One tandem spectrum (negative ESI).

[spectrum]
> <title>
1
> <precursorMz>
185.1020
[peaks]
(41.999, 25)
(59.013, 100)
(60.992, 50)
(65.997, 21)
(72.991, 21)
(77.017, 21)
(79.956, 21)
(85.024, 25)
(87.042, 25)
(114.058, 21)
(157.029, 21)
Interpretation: Unassigned. RT 295 s.

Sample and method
Species: Haliotis discus hannai
Mass spectrometer: ABI Sciex 5600 TripleTOF
Sample: treatment: 31 °C acute heat for 3 hours; method: negative ion mode, HILIC; acclimation: 30 °C for 62 days; material: hepatopancreas; heat exposure: group H exposure to 31°C for 3hours; chromatography: HILIC; Acquity UPLC BEH Amide (100 x 2.1mm, 1.7µm)
Dataset: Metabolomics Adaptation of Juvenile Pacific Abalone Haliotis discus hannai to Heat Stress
